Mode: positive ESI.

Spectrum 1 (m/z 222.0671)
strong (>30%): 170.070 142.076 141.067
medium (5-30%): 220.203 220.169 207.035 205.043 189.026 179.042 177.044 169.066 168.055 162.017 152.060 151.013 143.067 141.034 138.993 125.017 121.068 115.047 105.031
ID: Tentatively Dehydronorketamine, NC1(c2ccccc2Cl)CCC=CC1=O (C12H12ClNO, [M+H]+). Class: Benzene and substituted derivatives. A better scan would help confirm this. Eluted at 637 s.
Annotated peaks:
- 138.993 C7H4ClO+
- 168.055 C9H11ClN+
- 177.044 C11H10Cl+
Possible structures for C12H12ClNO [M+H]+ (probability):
- Dehydronorketamine, NC1(c2ccccc2Cl)CCC=CC1=O: 0.69
- not listed: 0.31

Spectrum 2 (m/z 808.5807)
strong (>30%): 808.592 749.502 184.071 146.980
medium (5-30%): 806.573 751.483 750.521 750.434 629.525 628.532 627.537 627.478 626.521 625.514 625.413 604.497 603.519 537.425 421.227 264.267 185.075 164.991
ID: Ion formula probably C46H83NO8P+. Class: Glycerophospholipids. Eluted at 648 s.
Annotated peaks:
- 184.071 C5H15NO4P+
- 264.267 C18H34N+
- 604.497 C34H71NO5P+
- 749.502 C43H74O8P+

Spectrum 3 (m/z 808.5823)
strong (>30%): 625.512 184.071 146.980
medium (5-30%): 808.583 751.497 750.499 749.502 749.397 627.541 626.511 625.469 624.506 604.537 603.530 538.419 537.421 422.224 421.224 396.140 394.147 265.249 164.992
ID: Ion formula probably C46H83NO8P+. Eluted at 615 s.
Annotated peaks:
- 184.071 C5H15NO4P+
- 265.249 C18H33O+
- 537.421 C29H62O6P+
- 603.530 C39H71O4+
- 749.502 C43H74O8P+
- 750.499 C42H73NO8P+
- 808.583 C46H83NO8P+ precursor

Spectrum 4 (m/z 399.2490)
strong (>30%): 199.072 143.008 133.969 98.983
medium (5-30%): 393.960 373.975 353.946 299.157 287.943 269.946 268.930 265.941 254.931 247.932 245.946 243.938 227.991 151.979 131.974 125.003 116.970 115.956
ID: Tentatively Tri(butoxyethyl)phosphate, CCCCOCCOP(=O)(OCCOCCCC)OCCOCCCC (C18H39O7P, [M+H]+). Class: Organic phosphoric acids and derivatives. Eluted at 761 s.
Annotated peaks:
- 98.983 H4O4P+
- 143.008 C2H8O5P+
- 199.072 C6H16O5P+
Possible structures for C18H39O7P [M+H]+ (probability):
- Tri(butoxyethyl)phosphate, CCCCOCCOP(=O)(OCCOCCCC)OCCOCCCC: 0.65
- tris[1-(2-methylpropoxy)ethyl] phosphate, CC(C)COC(C)OP(=O)(OC(C)OCC(C)C)OC(C)OCC(C)C: 0.18
- not listed: 0.17

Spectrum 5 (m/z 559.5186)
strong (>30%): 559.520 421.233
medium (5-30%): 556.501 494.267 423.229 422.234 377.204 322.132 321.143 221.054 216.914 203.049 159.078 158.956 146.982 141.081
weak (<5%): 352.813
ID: Likely inorganic or metal-containing ion. A better scan would help confirm this. Eluted at 596 s.

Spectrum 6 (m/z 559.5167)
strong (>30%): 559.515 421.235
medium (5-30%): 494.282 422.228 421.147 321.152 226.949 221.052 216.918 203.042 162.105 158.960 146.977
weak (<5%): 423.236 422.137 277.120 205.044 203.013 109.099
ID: Likely inorganic or metal-containing ion. A better scan would help confirm this. Eluted at 595 s.

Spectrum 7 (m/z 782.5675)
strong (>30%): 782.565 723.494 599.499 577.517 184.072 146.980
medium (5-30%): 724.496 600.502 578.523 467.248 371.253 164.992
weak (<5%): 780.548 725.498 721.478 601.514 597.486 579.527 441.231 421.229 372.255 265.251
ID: Probably PC 34:1, C42H82NO8P, as [M+Na]+. Eluted at 727 s.
Annotated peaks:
- 146.980 C2H5NaO4P+
- 164.992 C2H7NaO5P+
- 467.248 C23H41NaO6P+
- 782.565 C42H82NNaO8P+ precursor

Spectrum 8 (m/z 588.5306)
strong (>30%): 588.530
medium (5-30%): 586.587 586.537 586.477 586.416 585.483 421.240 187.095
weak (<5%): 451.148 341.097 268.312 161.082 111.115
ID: The ion is C36H71NNaO3+. This ion alone may not settle the call. Eluted at 598 s.

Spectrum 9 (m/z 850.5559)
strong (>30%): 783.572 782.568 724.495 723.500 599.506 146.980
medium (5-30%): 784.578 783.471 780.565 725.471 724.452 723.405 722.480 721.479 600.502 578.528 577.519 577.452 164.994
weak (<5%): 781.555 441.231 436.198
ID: Ion formula probably C45H82NNaO10P+. This ion alone may not settle the call. Eluted at 716 s.
Annotated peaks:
- 146.980 C2H5NaO4P+
- 578.528 C40H68NO+
- 599.506 C34H73NaO4P+

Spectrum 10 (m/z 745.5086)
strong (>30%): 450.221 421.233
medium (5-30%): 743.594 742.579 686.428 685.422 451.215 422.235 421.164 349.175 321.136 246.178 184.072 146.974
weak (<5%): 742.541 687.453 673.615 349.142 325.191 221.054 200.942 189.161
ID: Ion formula probably C39H74N2O9P+. A better scan would help confirm this. Eluted at 593 s.
Annotated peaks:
- 184.072 C5H15NO4P+
- 189.161 C14H21+
- 200.942 C2H2O9P+
- 421.233 C20H38O7P+
- 450.221 C20H37NO8P+
- 451.215 C19H36N2O8P+
- 687.453 C37H68O9P+

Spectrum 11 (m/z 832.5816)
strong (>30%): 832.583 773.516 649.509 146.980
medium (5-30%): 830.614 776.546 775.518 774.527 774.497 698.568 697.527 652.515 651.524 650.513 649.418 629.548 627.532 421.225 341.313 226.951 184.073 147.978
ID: Ion formula probably C46H84NNaO8P+. Class: Glycerophospholipids. Eluted at 585 s.
Annotated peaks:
- 146.980 C2H5NaO4P+
- 147.978 C3H3NO4P+
- 774.497 C42H74NNaO8P+
- 775.518 C43H77NaO8P+
- 776.546 C43H80NNaO7P+
- 832.583 C46H84NNaO8P+ precursor

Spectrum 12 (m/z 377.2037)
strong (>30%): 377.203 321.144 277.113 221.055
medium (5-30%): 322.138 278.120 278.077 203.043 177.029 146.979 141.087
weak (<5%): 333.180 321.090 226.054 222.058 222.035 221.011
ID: No formula scored well. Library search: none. Eluted at 711 s.

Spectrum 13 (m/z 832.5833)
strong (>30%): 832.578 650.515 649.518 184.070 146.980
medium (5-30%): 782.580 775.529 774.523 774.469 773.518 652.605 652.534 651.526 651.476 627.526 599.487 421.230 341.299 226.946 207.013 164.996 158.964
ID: Ion formula probably C48H83NO8P+. Eluted at 729 s.

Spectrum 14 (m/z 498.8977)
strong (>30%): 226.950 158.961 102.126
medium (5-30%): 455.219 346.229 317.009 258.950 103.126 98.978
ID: Likely inorganic or metal-containing ion. Eluted at 719 s.

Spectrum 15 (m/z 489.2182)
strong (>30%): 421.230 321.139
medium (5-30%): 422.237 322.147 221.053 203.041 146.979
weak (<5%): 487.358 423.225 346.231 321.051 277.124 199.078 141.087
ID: Ranked ion formulas (unconfirmed): C23H34N2NaO8+ (88% of fragment height). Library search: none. Eluted at 644 s.

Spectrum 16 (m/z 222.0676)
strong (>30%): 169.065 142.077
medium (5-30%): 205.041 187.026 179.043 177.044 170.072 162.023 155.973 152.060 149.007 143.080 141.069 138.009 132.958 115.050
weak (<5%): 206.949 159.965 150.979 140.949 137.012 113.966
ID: [M+H]+ of C12H12ClNO; a weak lead is Dehydronorketamine, NC1(c2ccccc2Cl)CCC=CC1=O or something close to it. Class: Benzene and substituted derivatives. Eluted at 755 s.
Annotated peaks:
- 138.009 C7H5ClN+
- 141.069 C11H9+
- 177.044 C11H10Cl+
- 205.041 C12H10ClO+
Possible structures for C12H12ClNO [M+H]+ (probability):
- Dehydronorketamine, NC1(c2ccccc2Cl)CCC=CC1=O: 0.42
- not listed: 0.58

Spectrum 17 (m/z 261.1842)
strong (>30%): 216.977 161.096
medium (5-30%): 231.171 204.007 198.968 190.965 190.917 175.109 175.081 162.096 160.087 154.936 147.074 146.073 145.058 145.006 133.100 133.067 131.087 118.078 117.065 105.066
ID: Small ions: 133.100 C10H13+. No formula scored well. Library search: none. Eluted at 797 s.

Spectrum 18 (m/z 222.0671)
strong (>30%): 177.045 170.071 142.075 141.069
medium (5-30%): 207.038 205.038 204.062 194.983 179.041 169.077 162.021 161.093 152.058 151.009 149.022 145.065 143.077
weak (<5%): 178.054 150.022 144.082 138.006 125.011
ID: The ion is C12H13ClNO+. A better scan would help confirm this. Much of the strong signal is not assigned to this ion. Eluted at 788 s.

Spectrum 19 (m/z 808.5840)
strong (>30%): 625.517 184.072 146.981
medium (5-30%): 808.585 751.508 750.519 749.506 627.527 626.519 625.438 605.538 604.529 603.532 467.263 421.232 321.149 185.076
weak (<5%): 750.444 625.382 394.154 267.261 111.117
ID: The ion is C46H83NO8P+. Class: Glycerophospholipids. Eluted at 714 s.
Annotated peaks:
- 111.117 C8H15+
- 184.072 C5H15NO4P+
- 603.532 C39H71O4+
- 625.382 C34H58O8P+
- 627.527 C41H71O4+
- 749.506 C43H74O8P+
- 808.585 C46H83NO8P+ precursor

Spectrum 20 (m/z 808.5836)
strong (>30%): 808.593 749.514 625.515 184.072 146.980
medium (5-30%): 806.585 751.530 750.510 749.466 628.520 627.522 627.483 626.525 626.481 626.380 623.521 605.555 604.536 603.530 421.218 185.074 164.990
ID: Ion formula probably C46H83NO8P+. Eluted at 716 s.

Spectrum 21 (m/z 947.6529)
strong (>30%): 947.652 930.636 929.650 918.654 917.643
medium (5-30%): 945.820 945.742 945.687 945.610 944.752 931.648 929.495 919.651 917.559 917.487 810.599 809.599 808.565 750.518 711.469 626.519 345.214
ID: Precursor loses CO to 919.651, CH2O to 917.643. No formula scored well. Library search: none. Eluted at 637 s.

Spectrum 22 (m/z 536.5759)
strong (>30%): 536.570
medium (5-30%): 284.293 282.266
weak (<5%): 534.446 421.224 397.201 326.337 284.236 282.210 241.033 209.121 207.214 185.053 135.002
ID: Ion formula probably C36H74NO+. Eluted at 598 s.

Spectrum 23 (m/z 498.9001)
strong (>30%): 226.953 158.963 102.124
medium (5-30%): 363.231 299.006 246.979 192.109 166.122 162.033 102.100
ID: Likely inorganic or metal-containing ion. Eluted at 716 s.

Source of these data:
Source given for the study: animalia
MS platform: maXis
Preparation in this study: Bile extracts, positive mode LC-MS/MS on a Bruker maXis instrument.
Material: bile
Method: positive mode LC-MS/MS, maXis
Study: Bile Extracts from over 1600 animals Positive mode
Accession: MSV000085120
